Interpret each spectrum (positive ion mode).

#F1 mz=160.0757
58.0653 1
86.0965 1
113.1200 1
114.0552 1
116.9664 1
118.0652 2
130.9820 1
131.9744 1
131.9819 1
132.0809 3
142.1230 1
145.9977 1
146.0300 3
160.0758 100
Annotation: Ion C10H10NO+, likely [M+H]+ of C10H9NO; structure open. Eluted at 140 s.

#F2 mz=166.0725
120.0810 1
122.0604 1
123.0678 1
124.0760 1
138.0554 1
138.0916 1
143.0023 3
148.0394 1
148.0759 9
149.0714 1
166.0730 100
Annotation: By mass alone: 138.0554 C7H8NO2+, 124.0760 C7H10NO+, 122.0604 C7H8NO+, 120.0810 C8H10N+. Eluted at 147 s.

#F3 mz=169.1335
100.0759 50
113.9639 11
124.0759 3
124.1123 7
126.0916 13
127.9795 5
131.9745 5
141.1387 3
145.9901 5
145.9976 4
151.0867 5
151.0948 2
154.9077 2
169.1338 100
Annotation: Ion C9H17N2O+, likely [M+H]+ of C9H16N2O; structure open. Estimated probability 0.84. Eluted at 147 s.
Peak formulas, by exact mass: 100.0759 = C5H10NO+ (C4H7N lost) | 124.0759 = C7H10NO+ (C2H7N lost) | 124.1123 = C8H14N+ (CH3NO lost) | 126.0916 = C7H12NO+ (C2H5N lost) | 141.1387 = C8H17N2+ (CO lost) | 169.1338 = precursor

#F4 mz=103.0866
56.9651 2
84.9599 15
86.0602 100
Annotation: Ion C4H11N2O+, likely [M+H]+ of C4H10N2O; structure open. Estimated probability 0.82. Eluted at 168 s.
Peak formulas, by exact mass: 86.0602 = C4H8NO+ (NH3 lost)

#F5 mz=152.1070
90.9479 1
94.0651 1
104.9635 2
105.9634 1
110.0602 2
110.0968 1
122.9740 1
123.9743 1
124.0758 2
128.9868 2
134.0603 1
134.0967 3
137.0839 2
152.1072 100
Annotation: Ion C9H14NO+, likely [M+H]+ of C9H13NO; structure open. Eluted at 179 s.

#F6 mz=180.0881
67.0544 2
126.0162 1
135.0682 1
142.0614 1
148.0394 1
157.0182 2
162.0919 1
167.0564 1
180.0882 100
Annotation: Ion formula probably C7H10N5O+. This spectrum alone may not be enough to confirm it. Eluted at 190 s.

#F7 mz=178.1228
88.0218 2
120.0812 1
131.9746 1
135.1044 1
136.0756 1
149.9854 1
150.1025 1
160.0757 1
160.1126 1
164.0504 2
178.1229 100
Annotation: Ion C11H16NO+, likely [M+H]+ of C11H15NO; structure open. Eluted at 201 s.

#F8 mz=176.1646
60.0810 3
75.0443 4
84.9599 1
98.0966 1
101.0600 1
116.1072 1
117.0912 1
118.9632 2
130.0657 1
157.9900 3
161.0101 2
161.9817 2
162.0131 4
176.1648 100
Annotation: Ion formula probably C9H22NO2+. Eluted at 207 s.

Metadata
Instrument: Q Exactive HF
Method: LC-HRMS Q Exactive HF, positive mode
Setting: river, Luxembourg monitoring
Material: river surface water
Extract: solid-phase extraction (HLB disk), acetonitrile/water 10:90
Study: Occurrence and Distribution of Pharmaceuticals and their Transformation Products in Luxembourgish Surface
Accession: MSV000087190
